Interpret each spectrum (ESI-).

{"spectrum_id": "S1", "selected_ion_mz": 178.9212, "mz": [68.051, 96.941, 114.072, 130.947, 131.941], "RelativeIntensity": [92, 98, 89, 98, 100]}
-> Reads as inorganic or metal-containing ion. Confidence 0.65. The spectrum may be mixed. RT 925 s. Collision energy 53.

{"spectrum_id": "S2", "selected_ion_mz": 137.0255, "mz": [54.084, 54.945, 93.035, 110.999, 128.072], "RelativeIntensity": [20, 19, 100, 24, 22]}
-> Losses from the precursor: CO2 to 93.035. The spectrum may be mixed. RT 1063 s. Collision energy 53.

{"spectrum_id": "S3", "selected_ion_mz": 145.0629, "z": "1-", "mz": [58.030, 59.999, 67.884, 68.950, 84.046, 109.042, 127.053, 128.037, 145.063], "RelativeIntensity": [26, 14, 16, 17, 45, 25, 73, 38, 100], "label": ["C2H4NO- loss of C3H5NO2", "", "", "", "C4H6NO- loss of CH3NO2", "", "C5H7N2O2- loss of H2O", "", "C5H9N2O3- (precursor)"]}
-> C5H9N2O3-; most likely C5H10N2O3 as [M-H]-. No structure assigned. Confidence 0.87. RT 740 s. Collision energy 53.
Ranked candidates for C5H10N2O3 [M-H]-: Glutamine, NC(=O)CCC(N)C(=O)O: 15% | Ala-gly, CC(N)C(=O)NCC(=O)O: 5% | something else: 80%

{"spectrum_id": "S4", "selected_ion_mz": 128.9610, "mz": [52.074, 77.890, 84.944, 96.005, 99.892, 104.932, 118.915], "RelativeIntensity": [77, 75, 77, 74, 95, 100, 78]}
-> Reads as inorganic or metal-containing ion. Confidence 0.65. The spectrum may be mixed. RT 787 s. Collision energy 53.

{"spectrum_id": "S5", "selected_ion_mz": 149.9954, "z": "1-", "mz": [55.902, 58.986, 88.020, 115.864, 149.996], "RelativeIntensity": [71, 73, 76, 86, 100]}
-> Reads as inorganic or metal-containing ion. Confidence 0.65. RT 800 s. Collision energy 53.

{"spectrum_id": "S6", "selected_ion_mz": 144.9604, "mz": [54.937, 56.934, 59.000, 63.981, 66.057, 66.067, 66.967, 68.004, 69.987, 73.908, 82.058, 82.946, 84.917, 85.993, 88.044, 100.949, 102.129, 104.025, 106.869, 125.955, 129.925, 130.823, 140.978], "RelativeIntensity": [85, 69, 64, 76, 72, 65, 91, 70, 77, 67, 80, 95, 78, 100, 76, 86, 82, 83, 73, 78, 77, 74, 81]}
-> Reads as inorganic or metal-containing ion. Confidence 0.65. The spectrum may be mixed. RT 1153 s. Collision energy 53.

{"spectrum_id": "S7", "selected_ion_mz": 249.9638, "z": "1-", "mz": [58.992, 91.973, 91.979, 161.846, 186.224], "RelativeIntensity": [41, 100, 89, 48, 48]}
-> Reads as inorganic or metal-containing ion. Confidence 0.65. RT 698 s. Collision energy 53.

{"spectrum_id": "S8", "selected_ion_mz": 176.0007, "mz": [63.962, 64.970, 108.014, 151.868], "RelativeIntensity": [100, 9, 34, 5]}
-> Reads as inorganic or metal-containing ion. Confidence 0.80. RT 699 s. Collision energy 53.

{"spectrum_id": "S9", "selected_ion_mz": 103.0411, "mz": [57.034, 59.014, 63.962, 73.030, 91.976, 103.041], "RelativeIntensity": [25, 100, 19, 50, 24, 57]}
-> Unknown. RT 698 s. Collision energy 53.

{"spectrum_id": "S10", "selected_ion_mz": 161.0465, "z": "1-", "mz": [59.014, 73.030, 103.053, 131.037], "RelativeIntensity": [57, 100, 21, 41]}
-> Ion formula probably C7H5N4O-. Some main peaks are unassigned, so the spectrum may be mixed. RT 724 s. Collision energy 53.

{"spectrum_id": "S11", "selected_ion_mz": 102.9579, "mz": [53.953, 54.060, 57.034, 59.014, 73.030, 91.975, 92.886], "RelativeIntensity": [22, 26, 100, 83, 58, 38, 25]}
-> Not annotated. The spectrum may be mixed. RT 744 s. Collision energy 53.

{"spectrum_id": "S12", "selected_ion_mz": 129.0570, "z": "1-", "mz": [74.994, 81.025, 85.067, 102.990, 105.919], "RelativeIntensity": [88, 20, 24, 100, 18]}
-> Losses from the precursor: CO2 to 85.067. RT 879 s. Collision energy 53.

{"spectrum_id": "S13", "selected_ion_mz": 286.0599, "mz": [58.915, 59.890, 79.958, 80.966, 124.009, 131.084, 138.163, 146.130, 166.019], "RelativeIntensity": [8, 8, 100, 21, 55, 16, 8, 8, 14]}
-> Losses from the precursor: C6H10O5 to 124.009. RT 770 s. Collision energy 53.

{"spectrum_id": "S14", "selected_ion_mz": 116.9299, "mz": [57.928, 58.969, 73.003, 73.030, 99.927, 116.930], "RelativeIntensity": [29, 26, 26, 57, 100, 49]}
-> Reads as inorganic or metal-containing ion. Confidence 0.65. The spectrum may be mixed. RT 1109 s. Collision energy 53.

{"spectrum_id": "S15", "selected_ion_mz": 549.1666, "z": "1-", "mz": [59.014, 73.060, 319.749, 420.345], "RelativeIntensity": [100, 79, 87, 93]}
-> Ion formula probably C19H33O18-. Some main peaks are unassigned, so the spectrum may be mixed. RT 784 s. Collision energy 53.

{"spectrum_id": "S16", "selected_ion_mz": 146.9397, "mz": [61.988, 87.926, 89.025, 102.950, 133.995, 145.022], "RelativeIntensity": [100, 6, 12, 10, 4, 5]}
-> No confident match or formula. The spectrum may be mixed. RT 1112 s. Collision energy 53.

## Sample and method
Source: Rattus norvegicus
Mass spectrometer: Thermo Q Exactive Orbitrap
Treatment: fluoxetine
Material: serum
Dose: 15 mg/kg/day
Health: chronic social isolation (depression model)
Time: 3 weeks treatment
Sample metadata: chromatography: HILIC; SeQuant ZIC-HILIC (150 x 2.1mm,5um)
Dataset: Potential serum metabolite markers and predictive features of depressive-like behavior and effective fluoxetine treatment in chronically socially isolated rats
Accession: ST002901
